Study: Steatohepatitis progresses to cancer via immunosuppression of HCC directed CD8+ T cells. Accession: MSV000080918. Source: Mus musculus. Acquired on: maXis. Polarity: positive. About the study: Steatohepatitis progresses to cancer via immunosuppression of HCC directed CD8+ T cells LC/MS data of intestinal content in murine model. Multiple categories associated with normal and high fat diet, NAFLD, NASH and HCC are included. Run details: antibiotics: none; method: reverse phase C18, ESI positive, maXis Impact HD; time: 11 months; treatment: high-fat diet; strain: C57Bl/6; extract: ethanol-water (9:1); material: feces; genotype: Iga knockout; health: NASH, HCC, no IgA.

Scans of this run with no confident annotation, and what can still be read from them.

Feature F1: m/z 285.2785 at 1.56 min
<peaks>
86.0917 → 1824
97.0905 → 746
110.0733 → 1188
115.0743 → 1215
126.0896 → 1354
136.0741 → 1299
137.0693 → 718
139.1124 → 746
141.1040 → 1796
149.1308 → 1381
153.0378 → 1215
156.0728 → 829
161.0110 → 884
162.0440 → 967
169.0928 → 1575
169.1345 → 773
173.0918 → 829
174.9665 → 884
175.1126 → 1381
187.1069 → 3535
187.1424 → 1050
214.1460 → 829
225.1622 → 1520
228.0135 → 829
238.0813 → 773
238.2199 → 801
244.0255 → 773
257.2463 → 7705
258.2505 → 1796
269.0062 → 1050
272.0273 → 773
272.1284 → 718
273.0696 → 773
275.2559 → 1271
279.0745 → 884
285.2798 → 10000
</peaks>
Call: Neutral losses: C2H4 to 257.2463.

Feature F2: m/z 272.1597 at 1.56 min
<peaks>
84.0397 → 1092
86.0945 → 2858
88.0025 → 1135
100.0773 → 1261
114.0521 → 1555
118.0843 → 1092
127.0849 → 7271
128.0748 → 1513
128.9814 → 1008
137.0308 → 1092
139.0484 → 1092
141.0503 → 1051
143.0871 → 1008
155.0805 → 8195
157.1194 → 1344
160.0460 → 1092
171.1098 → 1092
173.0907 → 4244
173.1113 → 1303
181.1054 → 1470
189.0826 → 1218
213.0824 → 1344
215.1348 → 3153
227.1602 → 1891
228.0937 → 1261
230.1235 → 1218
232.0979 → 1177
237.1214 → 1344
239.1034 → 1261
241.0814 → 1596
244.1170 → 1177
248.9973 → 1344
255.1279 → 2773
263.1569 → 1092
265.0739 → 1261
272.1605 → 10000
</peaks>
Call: Ion C12H22N3O4+, likely [M+H]+ of C12H21N3O4; structure open.

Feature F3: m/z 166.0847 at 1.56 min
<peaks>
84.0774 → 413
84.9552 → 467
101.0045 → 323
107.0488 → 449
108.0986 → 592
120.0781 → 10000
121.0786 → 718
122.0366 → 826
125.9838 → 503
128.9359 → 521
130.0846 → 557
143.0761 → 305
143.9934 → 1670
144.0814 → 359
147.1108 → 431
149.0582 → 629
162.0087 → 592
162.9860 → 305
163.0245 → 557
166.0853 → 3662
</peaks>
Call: Tentative composition C9H12NO2+. A better scan would help confirm this.

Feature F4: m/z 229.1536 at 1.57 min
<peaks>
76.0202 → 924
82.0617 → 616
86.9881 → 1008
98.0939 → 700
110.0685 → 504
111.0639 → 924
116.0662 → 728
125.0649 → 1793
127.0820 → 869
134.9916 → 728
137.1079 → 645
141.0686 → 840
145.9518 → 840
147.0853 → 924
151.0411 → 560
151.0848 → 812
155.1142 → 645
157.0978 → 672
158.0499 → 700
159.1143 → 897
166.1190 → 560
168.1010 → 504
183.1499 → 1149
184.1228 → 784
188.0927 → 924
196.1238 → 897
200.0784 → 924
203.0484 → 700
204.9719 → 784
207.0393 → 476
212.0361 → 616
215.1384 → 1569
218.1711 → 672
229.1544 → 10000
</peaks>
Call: Tentative composition C11H21N2O3+. A better scan would help confirm this.

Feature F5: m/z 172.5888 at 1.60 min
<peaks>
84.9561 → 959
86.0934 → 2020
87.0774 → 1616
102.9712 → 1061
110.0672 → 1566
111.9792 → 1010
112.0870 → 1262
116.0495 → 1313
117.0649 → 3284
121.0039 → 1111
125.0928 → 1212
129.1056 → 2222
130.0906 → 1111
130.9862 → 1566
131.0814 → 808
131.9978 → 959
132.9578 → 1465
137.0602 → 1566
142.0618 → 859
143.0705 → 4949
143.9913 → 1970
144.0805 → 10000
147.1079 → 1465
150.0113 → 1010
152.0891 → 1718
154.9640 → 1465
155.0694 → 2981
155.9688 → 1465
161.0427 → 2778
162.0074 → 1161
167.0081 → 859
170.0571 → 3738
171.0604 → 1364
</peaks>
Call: Not annotated.

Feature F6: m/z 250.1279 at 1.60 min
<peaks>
84.0763 → 808
85.0216 → 839
86.0947 → 808 <C5H12N+>
97.0614 → 839
111.0781 → 901
116.0689 → 1243 <C5H10NO2+>
119.0320 → 1211 <C4H7O4+>
126.0482 → 1025
136.0723 → 1428
136.1116 → 1491 <C9H14N+>
139.9852 → 808
143.1187 → 1087
144.0650 → 1428 <C6H10NO3+>
147.1145 → 1274
148.0957 → 1056 <C6H14NO3+>
155.1152 → 963
163.0914 → 839
171.0750 → 994
185.0458 → 1087
186.0747 → 2454 <C8H12NO4+ (C2H8O2 lost)>
186.0975 → 1056
201.1251 → 1180
202.1105 → 932
204.0861 → 10000 <C8H14NO5+ (C2H6O lost)>
205.0916 → 839
209.0303 → 1118
214.1223 → 963
215.0867 → 1428
217.1405 → 963
231.1311 → 1957
233.0865 → 1025
233.1037 → 870
234.0460 → 932
243.0877 → 839
244.1189 → 1118
250.1280 → 2610 <C10H20NO6+ precursor>
</peaks>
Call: Tentatively CCOC1OC(CO)C(O)C(O)C1NC(C)=O (C10H19NO6, [M+H]+). Class: Organooxygen compounds. A better scan would help confirm this.
Candidates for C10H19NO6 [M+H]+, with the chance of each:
  CCOC1OC(CO)C(O)C(O)C1NC(C)=O, p=0.56
  something else, p=0.44

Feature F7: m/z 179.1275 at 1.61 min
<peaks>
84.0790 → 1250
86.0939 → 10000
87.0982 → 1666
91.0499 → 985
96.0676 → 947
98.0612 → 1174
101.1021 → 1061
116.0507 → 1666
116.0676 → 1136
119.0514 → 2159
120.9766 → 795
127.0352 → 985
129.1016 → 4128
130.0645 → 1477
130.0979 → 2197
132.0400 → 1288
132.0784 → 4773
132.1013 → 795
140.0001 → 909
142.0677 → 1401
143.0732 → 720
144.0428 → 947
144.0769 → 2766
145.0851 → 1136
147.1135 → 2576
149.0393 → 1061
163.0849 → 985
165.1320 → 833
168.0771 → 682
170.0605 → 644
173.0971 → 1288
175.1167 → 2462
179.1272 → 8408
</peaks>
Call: Fragments with one fitting formula: 84.0790 C5H10N+.

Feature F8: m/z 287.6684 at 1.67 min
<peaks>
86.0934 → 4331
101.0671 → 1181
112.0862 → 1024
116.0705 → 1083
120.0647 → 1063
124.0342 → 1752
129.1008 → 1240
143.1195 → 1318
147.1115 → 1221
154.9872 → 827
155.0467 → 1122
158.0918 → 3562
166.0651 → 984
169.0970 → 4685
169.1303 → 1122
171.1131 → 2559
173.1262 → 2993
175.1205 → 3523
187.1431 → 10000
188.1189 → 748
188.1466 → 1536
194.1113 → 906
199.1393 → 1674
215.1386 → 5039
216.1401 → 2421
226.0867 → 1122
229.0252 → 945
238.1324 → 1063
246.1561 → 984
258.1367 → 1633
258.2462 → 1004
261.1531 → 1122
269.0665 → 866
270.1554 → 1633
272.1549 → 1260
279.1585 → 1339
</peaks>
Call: Unassigned.

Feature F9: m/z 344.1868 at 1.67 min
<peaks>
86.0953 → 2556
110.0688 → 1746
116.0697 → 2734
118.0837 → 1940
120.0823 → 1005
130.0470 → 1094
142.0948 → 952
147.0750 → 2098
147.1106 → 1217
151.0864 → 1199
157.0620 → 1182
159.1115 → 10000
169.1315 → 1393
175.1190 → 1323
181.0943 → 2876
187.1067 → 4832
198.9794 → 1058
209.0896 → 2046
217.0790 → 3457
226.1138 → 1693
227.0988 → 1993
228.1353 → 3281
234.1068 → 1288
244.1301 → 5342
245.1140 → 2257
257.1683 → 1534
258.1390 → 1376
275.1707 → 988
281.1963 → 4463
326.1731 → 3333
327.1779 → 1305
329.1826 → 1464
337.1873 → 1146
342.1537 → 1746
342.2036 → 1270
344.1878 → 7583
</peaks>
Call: Neutral losses: H2O to 326.1731. Fragments with one fitting formula: 147.0750 C5H11N2O3+, 116.0697 C5H10NO2+, 86.0953 C5H12N+. Often a marker: 86.0953 (leucine or isoleucine immonium); isomers are possible.

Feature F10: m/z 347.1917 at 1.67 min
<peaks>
84.0785 → 775
86.0936 → 4109
116.0671 → 897
120.0651 → 1074 <C4H10NO3+>
130.0481 → 797 <C5H8NO3+>
151.0814 → 753
154.0517 → 709
159.1131 → 764
160.1139 → 698
169.1329 → 698 <C9H17N2O+>
171.1476 → 1163 <C9H19N2O+>
175.0732 → 775
186.1138 → 1019 <C12H14N2+•>
187.0909 → 930
199.1432 → 731 <C10H19N2O2+>
200.1375 → 1362 <C9H18N3O2+>
201.1246 → 676
211.1051 → 797 <C10H15N2O3+>
213.1577 → 1495 <C11H21N2O2+>
215.1374 → 720 <C10H19N2O3+>
216.0984 → 1185
217.0813 → 2537 <C8H13N2O5+>
228.1322 → 6299 <C10H18N3O3+>
229.1260 → 1019
234.1075 → 2336 <C8H16N3O5+>
281.1997 → 1428
284.1267 → 930
295.1616 → 1218 <C10H23N4O6+ (C4H4 lost)>
302.1035 → 864
313.1739 → 1373
327.1852 → 1196
329.1809 → 1395 <C14H25N4O5+ (H2O lost)>
330.1731 → 1329
331.2003 → 665
345.1952 → 10000
347.1928 → 6846 <C14H27N4O6+ precursor>
</peaks>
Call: Ion C14H27N4O6+, likely [M+H]+ of C14H26N4O6; structure open. Class: Polypeptides. A better scan would help confirm this.

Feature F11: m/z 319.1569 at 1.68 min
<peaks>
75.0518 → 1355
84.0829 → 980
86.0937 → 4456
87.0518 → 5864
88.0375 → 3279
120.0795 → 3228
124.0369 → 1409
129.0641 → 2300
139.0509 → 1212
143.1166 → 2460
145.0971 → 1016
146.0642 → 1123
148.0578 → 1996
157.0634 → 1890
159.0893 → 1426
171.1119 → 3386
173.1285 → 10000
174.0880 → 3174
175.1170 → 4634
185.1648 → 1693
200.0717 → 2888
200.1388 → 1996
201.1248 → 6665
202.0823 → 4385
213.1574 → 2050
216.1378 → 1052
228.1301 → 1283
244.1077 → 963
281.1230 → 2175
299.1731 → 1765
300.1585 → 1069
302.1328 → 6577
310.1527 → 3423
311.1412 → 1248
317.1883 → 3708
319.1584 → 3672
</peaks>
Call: Fragments with one fitting formula: 88.0375 C3H6NO2+.

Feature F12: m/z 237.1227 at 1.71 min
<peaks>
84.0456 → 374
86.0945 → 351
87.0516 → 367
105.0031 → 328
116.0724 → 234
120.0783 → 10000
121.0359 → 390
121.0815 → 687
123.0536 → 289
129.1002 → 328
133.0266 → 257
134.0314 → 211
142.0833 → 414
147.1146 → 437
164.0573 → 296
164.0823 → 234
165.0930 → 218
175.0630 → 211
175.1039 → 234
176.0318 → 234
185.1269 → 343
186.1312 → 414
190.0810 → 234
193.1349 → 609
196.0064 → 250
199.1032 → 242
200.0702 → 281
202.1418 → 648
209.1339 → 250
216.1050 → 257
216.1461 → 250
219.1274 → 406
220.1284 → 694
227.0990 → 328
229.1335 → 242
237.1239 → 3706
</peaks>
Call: Ion C12H17N2O3+, likely [M+H]+ of C12H16N2O3; structure open.

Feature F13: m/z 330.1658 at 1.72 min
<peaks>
86.0935 → 507
116.0676 → 594
118.0850 → 694 <C5H12NO2+>
125.0684 → 734
129.1016 → 654 <C6H13N2O+>
157.1006 → 414 <C12H13+>
157.1346 → 541
167.0812 → 467 <C8H11N2O2+>
185.0905 → 3652 <C8H13N2O3+>
186.1230 → 948 <C8H16N3O2+>
196.0578 → 447 <C9H10NO4+>
196.1443 → 614
197.1275 → 1035 <C10H17N2O2+>
213.0874 → 3064 <C12H11N3O+•>
214.0921 → 481
214.1144 → 514
215.1382 → 7705 <C10H19N2O3+>
216.1396 → 1008
225.1227 → 2917 <C11H17N2O3+>
242.1438 → 434
243.1330 → 627 <C11H19N2O4+ (C3H5NO2 lost)>
244.0950 → 554
247.2399 → 541
253.1142 → 541
265.2543 → 454
283.1769 → 387
292.1223 → 414
295.1298 → 1075
310.1257 → 574
311.1331 → 494
311.2935 → 1048
312.1548 → 1890 <C14H22N3O5+ (H2O lost)>
313.1856 → 541
314.1967 → 381
328.1449 → 601
330.1648 → 10000 <C14H24N3O6+ precursor>
</peaks>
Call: Tentative composition C14H24N3O6+. A better scan would help confirm this.
Candidates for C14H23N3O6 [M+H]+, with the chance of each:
  Asp-Pro-Val, CC(C)C(NC(=O)C1CCCN1C(=O)C(N)CC(=O)O)C(=O)O, p=0.13
  CCCC(NC(=O)C1CCCN1C(=O)C(N)CC(=O)O)C(=O)O (in silico), p=0.03
  something else, p=0.84

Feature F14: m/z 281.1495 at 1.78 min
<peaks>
86.0930 → 1611
102.0527 → 451
111.0783 → 345
116.0676 → 2129
117.0721 → 767
119.0505 → 681
123.0786 → 422 <C8H11O+>
129.1027 → 882
130.0483 → 355
130.0660 → 355
133.0519 → 527
136.0736 → 10000 <C8H10NO+>
137.0788 → 748
157.1324 → 1074 <C8H17N2O+>
159.1126 → 1093 <C7H15N2O2+>
175.0867 → 537 <C10H11N2O+>
175.1149 → 355
177.1011 → 364
177.9336 → 374
185.1274 → 460 <C9H17N2O2+ (C5H4O2 lost)>
186.1294 → 384
200.0699 → 1400 <C12H10NO2+ (C2H11NO2 lost)>
201.1272 → 451
205.0875 → 422
206.1254 → 460
209.0576 → 374
229.1140 → 403
234.1210 → 412
235.2109 → 345
248.0618 → 403
263.1083 → 403
264.1615 → 844
265.1337 → 355
273.1661 → 1179
276.1477 → 479
281.1494 → 2771 <C14H21N2O4+ precursor>
</peaks>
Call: [M+H]+ of C14H20N2O4; a weak lead is Tyrosyl-Valine, CC(C)C(NC(=O)C(N)Cc1ccc(O)cc1)C(=O)O or something close to it.
Candidates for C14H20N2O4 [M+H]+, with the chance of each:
  Tyrosyl-Valine, CC(C)C(NC(=O)C(N)Cc1ccc(O)cc1)C(=O)O, p=0.32
  something else, p=0.68

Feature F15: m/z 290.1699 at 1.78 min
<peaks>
85.0257 → 1137
86.0566 → 1137
86.0953 → 4548 <C5H12N+>
107.0464 → 923
116.0651 → 966
120.0662 → 794
130.0843 → 1159 <C6H12NO2+>
131.0806 → 3799 <C5H11N2O2+>
132.1012 → 5127 <C6H14NO2+>
136.0630 → 4229 <C7H8N2O+•>
138.0875 → 1353 <C3H12N3O3+>
152.0521 → 3625
153.0566 → 837
156.1029 → 1094
158.0927 → 987
159.0742 → 10000 <C6H11N2O3+>
160.0788 → 1760
160.1300 → 944
166.0300 → 1137
173.0856 → 923
173.1239 → 1223
185.1613 → 1159
199.0816 → 966
201.1186 → 1653
203.1384 → 1052 <C9H19N2O3+ (C3H5NO2 lost)>
222.1117 → 1030
225.1331 → 794
244.1612 → 1503
253.1235 → 794
262.1515 → 815
271.1381 → 1116
272.1619 → 2769
273.1685 → 1159
275.1036 → 794
288.2061 → 1888
290.1688 → 5322 <C12H24N3O5+ precursor>
</peaks>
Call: Tentative composition C12H24N3O5+.
Candidates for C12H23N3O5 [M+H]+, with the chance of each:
  Ala-Ser-Ile, CCC(C)C(NC(=O)C(CO)NC(=O)C(C)N)C(=O)O, p=0.14
  Ser-Ala-Ile, CCC(C)C(NC(=O)C(C)NC(=O)C(N)CO)C(=O)O, p=0.05
  Ser-Ala-Leu, CC(C)CC(NC(=O)C(C)NC(=O)C(N)CO)C(=O)O, p=0.05
  Thr-Gly-Leu, CC(C)CC(NC(=O)CNC(=O)C(N)C(C)O)C(=O)O, p=0.03
  something else, p=0.73
